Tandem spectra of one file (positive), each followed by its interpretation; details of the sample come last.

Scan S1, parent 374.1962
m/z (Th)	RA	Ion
86.096	2182	C5H12N+
95.047	154
97.062	154
105.070	136
107.047	274
109.028	199
120.082	236
123.042	259
133.065	3134	C9H9O+
134.068	499
137.055	126
139.039	867	C7H7O3+
139.074	212
140.040	164
148.038	186
151.039	9999	C8H7O3+
152.041	1445
159.064	170
159.092	143
160.075	125
165.056	227
180.103	172
187.086	329
216.102	585
219.150	152
233.127	224
251.135	130
271.097	5864
272.101	951
281.172	123
289.107	1516
290.109	224
ID: Likely formula C21H27NO5 ([M+H]+, ion C21H28NO5+). (p = 0.77). Observed at 4.0 min.

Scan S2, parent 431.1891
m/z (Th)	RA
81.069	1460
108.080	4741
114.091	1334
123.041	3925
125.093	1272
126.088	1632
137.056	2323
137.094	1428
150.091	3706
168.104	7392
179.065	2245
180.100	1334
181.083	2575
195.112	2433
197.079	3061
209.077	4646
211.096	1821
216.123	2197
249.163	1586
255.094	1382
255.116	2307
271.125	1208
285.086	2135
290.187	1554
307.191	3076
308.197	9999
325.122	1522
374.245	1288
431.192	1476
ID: By mass alone: 150.091 C9H12NO+, 114.091 C6H12NO+, 108.080 C7H10N+, 81.069 C6H9+. Observed at 4.0 min.

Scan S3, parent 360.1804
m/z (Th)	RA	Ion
95.086	947	C7H11+
97.064	512	C6H9O+
107.049	530	C7H7O+
123.040	837
133.064	5610	C9H9O+
134.067	987
139.035	461
149.096	479	C10H13O+
150.089	1411
151.038	1207	C8H7O3+
153.021	472
165.090	482	C10H13O2+ (C10H13NO3 lost)
166.085	1470	C9H12NO2+ (C11H14O3 lost)
167.089	472
175.075	834	C11H11O2+ (C9H15NO3 lost)
175.121	727
177.089	1111
180.103	698
187.076	526	C12H11O2+ (C8H15NO3 lost)
188.107	878	C12H14NO+ (C8H12O4 lost)
192.104	684
204.101	2054	C12H14NO2+ (C8H12O3 lost)
205.086	944
206.117	9999	C12H16NO2+ (C8H10O3 lost)
207.120	1323
210.113	695
217.133	889
218.117	1521	C13H16NO2+ (C7H10O3 lost)
220.133	629	C13H18NO2+ (C7H8O3 lost)
222.113	665	C12H16NO3+ (C8H10O2 lost)
235.143	5961
236.145	461
325.146	512
342.169	1532	C20H24NO4+ (H2O lost)
343.167	643
360.181	1579	C20H26NO5+ (precursor)
ID: Ion formula probably C20H26NO5+. (p = 0.80). Observed at 4.1 min.

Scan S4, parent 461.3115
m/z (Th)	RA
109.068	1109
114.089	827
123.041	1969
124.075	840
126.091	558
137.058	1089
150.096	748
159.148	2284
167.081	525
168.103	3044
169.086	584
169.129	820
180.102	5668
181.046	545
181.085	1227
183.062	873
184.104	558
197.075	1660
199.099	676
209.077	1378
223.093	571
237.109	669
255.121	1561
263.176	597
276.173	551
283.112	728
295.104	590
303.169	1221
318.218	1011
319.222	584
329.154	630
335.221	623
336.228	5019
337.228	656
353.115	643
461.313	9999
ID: By mass alone: 167.081 C8H11N2O2+, 159.148 C8H19N2O+, 126.091 C7H12NO+. Observed at 4.3 min.

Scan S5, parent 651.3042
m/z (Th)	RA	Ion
140.070	936	C7H10NO2+
166.086	2253	C9H12NO2+
167.087	479
174.056	944
261.124	1324
271.141	637
279.121	479
289.156	1288	C19H19N3+•
297.125	1954	C20H15N3+•
305.150	1030	C19H19N3O+•
307.162	956
310.131	654
313.117	3193	C17H17N2O4+
314.123	526
331.129	555
337.118	5693	C19H17N2O4+
338.125	3762	C19H18N2O4+•
339.136	9247
340.139	1954
369.151	965
371.159	2949	C20H23N2O5+
372.164	737
385.143	482	C25H21O4+
418.173	580
460.188	786	C31H26NO3+ (C3H17N3O6 lost)
461.191	494	C23H29N2O8+ (C11H14N2O lost)
478.198	9999	C31H28NO4+ (C3H15N3O5 lost)
479.203	5556	C26H29N3O6+•
480.212	2134	C26H30N3O6+ (C8H13NO3 lost)
510.221	890	C27H32N3O7+ (C7H11NO2 lost)
559.257	504
601.268	749
619.275	9145	C33H39N4O8+ (CH4O lost)
620.283	3999	C33H40N4O8+•
621.284	919
651.305	759	C34H43N4O9+ (precursor)
ID: Likely formula C34H42N4O9 ([M+H]+, ion C34H43N4O9+). (p = 0.87). Observed at 4.3 min.
Ranked candidates for C34H42N4O9 [M+H]+: COC(=O)C1C(=O)c2c([nH]c(CC3NC(=O)C(C)=C3CCO)c2C)C1c1[nH]c(CC2NC(=O)C(CCO)=C2C)c(C)c1CCC(=O)O (in silico), p=0.17; something else, p=0.83

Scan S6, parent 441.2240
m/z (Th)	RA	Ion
95.048	2096	C6H7O+
97.063	1169
101.059	1022	C5H9O2+
113.060	908	C6H9O2+
121.062	926	C6H10NaO+
123.042	1590
123.078	1278
137.058	2070
145.101	908	C11H13+
149.095	984	C10H13O+
151.072	1150	C7H12NaO2+
159.080	1029	C11H11O+
159.115	1623
165.053	920	C9H9O3+
166.087	1201
169.100	926
177.091	901	C11H13O2+
177.131	920
179.064	1246
179.099	875
181.084	1904	C10H13O3+
193.081	2159
195.103	856
197.077	1297	C8H14NaO4+
209.079	2671
219.100	1009	C13H15O3+
223.095	1310	C12H15O4+
235.128	1642
237.109	1482	C11H18NaO4+
251.087	1284
251.124	1719	C12H20NaO4+ (C12H14O2 lost)
255.123	1240	C13H19O5+ (C11H15NaO lost)
283.113	1150
293.158	895
316.153	9999
439.227	875
ID: Ion formula probably C24H34NaO6+. (p = 0.66). Observed at 5.2 min.

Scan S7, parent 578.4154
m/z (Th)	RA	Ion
84.081	1568	C5H10N+
123.041	1416
123.081	2047
130.085	1732	C6H12NO2+
133.063	1366	C7H7N3+•
135.115	839	C10H15+
137.056	972
139.041	730
141.102	4113	C7H13N2O+
147.113	5346	C6H15N2O2+
151.038	5258	C8H7O3+
166.086	1505	C9H12NO2+
168.101	2749	C9H14NO2+
180.103	1046
181.083	1520
195.100	1623	C11H15O3+
197.079	725
204.134	5571	C8H18N3O3+
209.077	765
237.108	1302	C8H17N2O6+
251.120	893
271.095	9608	C16H15O4+
272.097	868
289.108	3493	C19H15NO2+•
293.182	1115
303.171	858
316.118	814
321.256	725
339.268	1075	C24H35O+
436.180	1293
454.187	4301
542.393	2634	C32H52N3O4+ (2 H2O lost)
543.400	1440	C32H53N3O4+•
560.406	9999	C32H54N3O5+ (H2O lost)
561.410	4421
578.415	5561	C32H56N3O6+ (precursor)
ID: Tentatively CC(CCC(=O)NCC(=O)NC(CCCCN)C(=O)O)C1CCC2C3CCC4CC(O)CCC4(C)C3CC(O)C12C or a related isomer (C32H55N3O6, [M+H]+). Class: Steroids and steroid derivatives. (p = 0.51). Observed at 5.2 min.
Ranked candidates for C32H55N3O6 [M+H]+: CC(CCC(=O)NCC(=O)NC(CCCCN)C(=O)O)C1CCC2C3CCC4CC(O)CCC4(C)C3CC(O)C12C, p=0.25; something else, p=0.75

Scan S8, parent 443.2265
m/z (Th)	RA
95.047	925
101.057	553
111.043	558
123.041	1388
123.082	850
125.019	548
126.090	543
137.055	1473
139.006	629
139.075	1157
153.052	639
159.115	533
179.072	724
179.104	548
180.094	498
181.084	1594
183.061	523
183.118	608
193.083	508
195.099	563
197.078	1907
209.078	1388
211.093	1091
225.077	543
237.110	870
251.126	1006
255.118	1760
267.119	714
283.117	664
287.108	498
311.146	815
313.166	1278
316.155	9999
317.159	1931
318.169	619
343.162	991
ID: Ion formula probably C20H36NaO9+. A better scan would help confirm this. Observed at 5.3 min.

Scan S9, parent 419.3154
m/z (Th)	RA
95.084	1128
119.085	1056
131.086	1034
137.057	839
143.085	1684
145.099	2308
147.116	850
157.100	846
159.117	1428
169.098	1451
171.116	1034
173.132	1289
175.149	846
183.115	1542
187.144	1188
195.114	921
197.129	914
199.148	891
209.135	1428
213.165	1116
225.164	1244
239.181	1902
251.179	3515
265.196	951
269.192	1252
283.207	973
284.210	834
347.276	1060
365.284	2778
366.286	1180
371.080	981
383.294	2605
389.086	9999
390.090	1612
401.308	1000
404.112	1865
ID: Ion formula probably C26H43O4+. Some main peaks are unassigned, so the spectrum may be mixed. Observed at 5.3 min.

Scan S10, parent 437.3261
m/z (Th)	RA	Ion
95.085	3144	C7H11+
107.085	1614	C8H11+
113.096	1626	C7H13O+
121.100	2578
131.087	1460
143.086	1581	C11H11+
145.101	2597	C11H13+
147.117	2556	C11H15+
157.101	1692	C12H13+
159.117	1662	C12H15+
161.133	1485
171.116	2342	C13H15+
175.148	1904	C13H19+
185.132	1544	C14H17+
187.146	1378
197.132	2104	C15H17+
199.149	1701
201.164	1639
203.146	1780
213.163	8344	C16H21+
214.166	1378
221.154	1521	C14H21O2+
231.173	4074	C16H23O+
239.182	2915
241.195	2042
251.180	1904
253.195	2104
257.190	2494
269.189	1544
271.205	1528
283.204	1400
347.275	2954
365.283	9999	C26H37O+ (H8O4 lost)
366.289	1898
383.294	6176	C26H39O2+ (3 H2O lost)
401.307	3711
ID: Likely formula C26H44O5 ([M+H]+, ion C26H45O5+). Class: Steroids and steroid derivatives. (p = 0.76). Observed at 5.3 min.

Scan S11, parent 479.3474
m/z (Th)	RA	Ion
97.065	895	C6H9O+
104.106	1016
105.066	2390	C3H9N2O2+
107.086	784	C8H11+
109.101	837	C8H13+
119.085	740	C9H11+
123.042	1345
123.079	1490
139.110	755	C9H15O+
142.050	900	C6H8NO3+
159.115	881
161.133	813
177.088	837
184.074	1175
185.129	904	C9H17N2O2+
187.147	861	C14H19+
209.079	987
211.151	755
213.162	856	C16H21+
215.177	1722
243.178	779
255.134	726	C12H19N2O4+
273.187	977
293.138	944	C16H21O5+ (C11H26N2 lost)
297.255	813
303.161	769
321.258	1867
339.266	2250
425.313	745
426.300	2588	C27H40NO3+ (2 H2O + NH3 lost)
427.305	1272
443.327	9999	C27H43N2O3+ (2 H2O lost)
444.333	3547	C27H44N2O3+•
461.338	3386
462.341	1050
479.344	1127	C27H47N2O5+ (precursor)
ID: Ion formula probably C27H47N2O5+. (p = 0.83). Observed at 5.3 min.

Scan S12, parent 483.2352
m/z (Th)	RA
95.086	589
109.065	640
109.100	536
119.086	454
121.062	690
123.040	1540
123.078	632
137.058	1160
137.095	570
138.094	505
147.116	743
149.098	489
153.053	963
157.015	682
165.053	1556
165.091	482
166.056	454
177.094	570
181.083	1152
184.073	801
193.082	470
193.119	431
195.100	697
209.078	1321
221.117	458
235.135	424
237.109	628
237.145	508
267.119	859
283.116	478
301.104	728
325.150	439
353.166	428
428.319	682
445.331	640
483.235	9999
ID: By mass alone: 165.091 C10H13O2+, 147.116 C11H15+, 109.100 C8H13+. Observed at 5.4 min.

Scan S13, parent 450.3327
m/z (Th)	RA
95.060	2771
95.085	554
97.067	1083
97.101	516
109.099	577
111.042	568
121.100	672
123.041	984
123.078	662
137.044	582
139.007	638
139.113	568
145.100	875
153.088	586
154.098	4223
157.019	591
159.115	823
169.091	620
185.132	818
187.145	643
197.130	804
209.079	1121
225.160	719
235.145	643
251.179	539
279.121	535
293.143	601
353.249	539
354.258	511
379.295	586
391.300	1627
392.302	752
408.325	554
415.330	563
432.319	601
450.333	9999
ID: By mass alone: 145.100 C11H13+, 97.101 C7H13+, 95.060 C5H7N2+. Observed at 5.4 min.

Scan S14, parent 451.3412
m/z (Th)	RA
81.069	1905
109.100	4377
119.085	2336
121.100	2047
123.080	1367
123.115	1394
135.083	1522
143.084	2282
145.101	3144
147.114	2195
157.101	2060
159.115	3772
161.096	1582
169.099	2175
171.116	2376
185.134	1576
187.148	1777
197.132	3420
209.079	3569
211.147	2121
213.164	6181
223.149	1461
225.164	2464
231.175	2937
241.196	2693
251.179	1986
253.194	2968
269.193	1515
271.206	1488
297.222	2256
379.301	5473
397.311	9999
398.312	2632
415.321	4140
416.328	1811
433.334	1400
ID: By mass alone: 171.116 C13H15+, 145.101 C11H13+, 119.085 C9H11+, 109.100 C8H13+, 81.069 C6H9+. Observed at 5.5 min.

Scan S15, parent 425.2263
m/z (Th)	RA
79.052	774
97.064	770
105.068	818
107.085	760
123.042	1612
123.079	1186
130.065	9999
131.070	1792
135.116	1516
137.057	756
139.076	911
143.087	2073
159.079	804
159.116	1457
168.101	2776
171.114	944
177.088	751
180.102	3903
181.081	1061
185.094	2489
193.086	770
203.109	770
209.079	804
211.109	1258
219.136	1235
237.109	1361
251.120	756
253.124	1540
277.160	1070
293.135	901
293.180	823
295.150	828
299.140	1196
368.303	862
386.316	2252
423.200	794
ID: By mass alone: 168.101 C9H14NO2+, 159.116 C12H15+, 135.116 C10H15+, 130.065 C9H8N+. Commonly read as 130.065 (indole methylene), though other structures fit. Observed at 5.6 min.

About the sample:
Species named by the depositors: Homo sapiens
Acquired on: maXis
Method: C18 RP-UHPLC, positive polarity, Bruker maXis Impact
Extract: ethanol
Dataset: CIAO C18-LC-MS/MS Positive Polarity
Tags: fecal, plasma, food
